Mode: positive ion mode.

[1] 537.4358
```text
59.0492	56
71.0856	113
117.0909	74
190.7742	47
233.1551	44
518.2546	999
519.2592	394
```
Ion formula probably C29H61O8+. A better scan would help confirm this. RT 10.8 min.

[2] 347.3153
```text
57.0697	154 [C4H9+]
71.0852	203 [C5H11+]
85.1006	278 [C6H13+]
89.0590	999
95.0848	134 [C7H11+]
107.0696	75 [C4H11O3+]
107.0851	100 [C8H11+]
109.1005	68 [C8H13+]
115.9979	67
119.0848	68 [C9H11+]
121.1002	112 [C9H13+]
122.9743	67
123.1168	101 [C9H15+]
130.0853	101
133.0854	288
149.1311	75 [C11H17+]
151.0958	395 [C6H15O4+]
159.1154	138
161.1315	71 [C12H17+]
171.1157	71
173.1337	62
175.1099	64
177.1631	62 [C13H21+]
227.1427	96
227.1799	69
236.1383	70
301.0801	72
335.9962	110
```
[M+H]+ of C20H42O4; a weak lead is 2-[2-(2-tetradecoxyethoxy)ethoxy]ethanol, CCCCCCCCCCCCCCOCCOCCOCCO or something close to it. Confidence 0.65. RT 10.7 min.
Ranked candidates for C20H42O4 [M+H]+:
2-[2-(2-tetradecoxyethoxy)ethoxy]ethanol, CCCCCCCCCCCCCCOCCOCCOCCO 0.65
something else 0.35

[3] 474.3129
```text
306.1242	157 [C16H21NO3P+]
362.1865	999 [C20H29NO3P+]
363.1897	75
418.2487	203 [C24H37NO3P+ (C4H8 lost)]
```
Ion formula probably C28H45NO3P+. Confidence 0.53. RT 10.8 min.
Ranked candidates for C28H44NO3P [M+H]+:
CC(C)(C)c1ccc(OP(N)(=O)Oc2ccc(C(C)(C)C)cc2C(C)(C)C)c(C(C)(C)C)c1 (in silico) 0.13
something else 0.87

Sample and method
Source given for the study: environmental samples
Instrument: LTQ Orbitrap Elite
Material: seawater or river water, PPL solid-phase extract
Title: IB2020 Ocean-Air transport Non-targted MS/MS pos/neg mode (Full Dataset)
